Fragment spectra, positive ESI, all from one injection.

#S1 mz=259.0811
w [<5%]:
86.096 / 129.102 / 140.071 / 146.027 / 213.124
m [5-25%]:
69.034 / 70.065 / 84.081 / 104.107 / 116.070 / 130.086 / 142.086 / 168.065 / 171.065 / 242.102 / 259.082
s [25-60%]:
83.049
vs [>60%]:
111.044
Neutral losses: C6H8O6 to 83.049. Fragments with one fitting formula: 116.070 C5H10NO2+, 111.044 C6H7O2+, 84.081 C5H10N+, 83.049 C5H7O+, 70.065 C4H8N+, 69.034 C4H5O+. Commonly read as 84.081 (lysine or pipecolate immonium), though other structures fit. RT 25 s.

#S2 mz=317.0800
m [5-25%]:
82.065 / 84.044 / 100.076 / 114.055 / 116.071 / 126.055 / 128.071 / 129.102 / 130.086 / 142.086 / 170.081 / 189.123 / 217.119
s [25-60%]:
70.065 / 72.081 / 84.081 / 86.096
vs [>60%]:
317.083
Formula candidates: C12H17N2O6S+ (score 0.65, explains 97%). Top candidate: [M+H]+ of C12H16N2O6S. Assuming C12H17N2O6S+: fragment formulas: 217.119 C9H17N2O4+, 170.081 C8H12NO3+, 142.086 C7H12NO2+, 130.086 C6H12NO2+, 129.102 C6H13N2O+, 128.071 C6H10NO2+, 126.055 C6H8NO2+, 116.071 C5H10NO2+, 114.055 C5H8NO2+, 100.076 C5H10NO+, 86.096 C5H12N+, 84.081 C5H10N+, 84.044 C4H6NO+, 82.065 C5H8N+, 72.081 C4H10N+, 70.065 C4H8N+. RT 28 s.

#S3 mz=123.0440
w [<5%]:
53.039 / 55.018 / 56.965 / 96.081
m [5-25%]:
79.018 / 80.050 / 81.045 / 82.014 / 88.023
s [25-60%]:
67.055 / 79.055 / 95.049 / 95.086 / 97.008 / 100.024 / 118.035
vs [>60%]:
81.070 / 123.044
C7H7O2+; most likely C7H6O2 as [M+H]+. No structure assigned. RT 146 s.

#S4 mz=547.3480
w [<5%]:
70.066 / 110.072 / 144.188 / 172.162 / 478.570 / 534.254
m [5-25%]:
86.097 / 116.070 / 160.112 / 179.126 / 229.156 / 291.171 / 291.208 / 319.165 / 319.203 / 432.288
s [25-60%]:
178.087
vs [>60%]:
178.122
Fragments with one fitting formula: 160.112 C11H14N+, 116.070 C5H10NO2+, 86.097 C5H12N+. Commonly read as 86.097 (leucine or isoleucine immonium), though other structures fit. RT 217 s.

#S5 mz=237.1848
m [5-25%]:
93.070 [C7H9+] / 95.049 [C6H7O+] / 107.049 [C7H7O+] / 107.086 [C8H11+] / 121.065 [C8H9O+] / 121.101 [C9H13+] / 123.117 [C9H15+] / 135.081 [C9H11O+] / 145.101 / 159.117 [C12H15+ (C3H10O2 lost)] / 173.132 [C13H17+ (C2H8O2 lost)] / 191.144 / 237.186 [C15H25O2+ (precursor)]
s [25-60%]:
67.055 [C5H7+] / 109.101 [C8H13+] / 177.128 [C12H17O+ (C3H8O lost)]
vs [>60%]:
81.070 [C6H9+] / 95.086 [C7H11+]
Composition C15H25O2+; not identified further. A better scan would help confirm this. Confidence 0.95. RT 248 s.

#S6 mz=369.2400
m [5-25%]:
67.055 [C5H7+] / 81.070 [C6H9+] / 93.070 [C7H9+] / 95.086 [C7H11+] / 105.070 [C8H9+] / 109.101 [C8H13+] / 121.101 [C9H13+] / 133.101 [C10H13+] / 135.080 [C9H11O+] / 145.101 [C11H13+] / 171.116 [C13H15+] / 173.096 [C12H13O+] / 175.112 [C12H15O+] / 185.133 [C14H17+] / 199.149 / 333.221
s [25-60%]:
351.231
vs [>60%]:
369.241 [C22H34NaO3+ (precursor)]
Composition C22H34NaO3+; not identified further. Confidence 0.92. RT 290 s.

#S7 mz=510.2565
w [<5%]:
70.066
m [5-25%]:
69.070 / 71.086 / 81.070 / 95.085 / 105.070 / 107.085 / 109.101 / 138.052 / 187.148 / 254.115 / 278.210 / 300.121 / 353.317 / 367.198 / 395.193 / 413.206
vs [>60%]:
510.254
Fragments with one fitting formula: 109.101 C8H13+, 107.085 C8H11+, 105.070 C8H9+, 95.085 C7H11+, 81.070 C6H9+, 71.086 C5H11+, 70.066 C4H8N+, 69.070 C5H9+. Commonly read as 70.066 (proline immonium), though other structures fit. Formula candidates: C23H41KN3O7+ (score 0.21, explains 92%); C21H41N3O9P+ (score 0.14, explains 88%). RT 315 s.

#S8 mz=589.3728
m [5-25%]:
61.029 [C2H5O2+] / 68.881 / 72.882 / 81.070 [C6H9+] / 85.029 [C4H5O2+] / 91.039 [C3H7O3+] / 107.085 [C8H11+] / 109.101 [C8H13+] / 149.133 [C11H17+] / 179.061 / 217.160 [C15H21O+] / 299.823 / 371.312 / 409.309 [C28H41O2+]
vs [>60%]:
589.373 [C34H53O8+ (precursor)]
Tentative composition C34H53O8+. Confidence 0.74. RT 328 s.

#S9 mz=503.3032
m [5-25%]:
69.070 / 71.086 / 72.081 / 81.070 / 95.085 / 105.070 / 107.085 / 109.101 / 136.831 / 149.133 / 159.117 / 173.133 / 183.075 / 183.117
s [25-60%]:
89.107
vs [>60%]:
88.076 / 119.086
Fragments with one fitting formula: 173.133 C13H17+, 159.117 C12H15+, 149.133 C11H17+, 119.086 C9H11+, 109.101 C8H13+, 107.085 C8H11+, 105.070 C8H9+, 95.085 C7H11+, 89.107 C4H13N2+, 88.076 C4H10NO+, 81.070 C6H9+, 72.081 C4H10N+, 71.086 C5H11+, 69.070 C5H9+. RT 334 s.

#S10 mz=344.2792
m [5-25%]:
67.054 [C5H7+] / 81.070 [C6H9+]
s [25-60%]:
55.055 [C4H7+] / 71.086 [C5H11+] / 109.101 [C8H13+] / 125.096 [C8H13O+] / 203.127 / 335.325 / 339.969
vs [>60%]:
97.101 [C7H13+] / 99.080 [C6H11O+]
Tentative composition C19H38NO4+. Confidence 0.75. RT 394 s.

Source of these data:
Organism or sample type: Mus musculus
Acquired on: Q Exactive
Study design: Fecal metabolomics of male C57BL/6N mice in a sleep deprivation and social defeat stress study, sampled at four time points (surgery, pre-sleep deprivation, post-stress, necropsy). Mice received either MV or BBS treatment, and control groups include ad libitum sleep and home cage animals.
Run details: time: necropsy; extract: methanol-water (1:1); material: stool; sleep: sleep deprivation; strain: C57BL/6N; method: C18 reverse phase, positive mode, Q Exactive; treatment: BBS (control); latitude and longitude as deposited: 42.06 N, 87.67 W
Project: ONR Primary - Stool
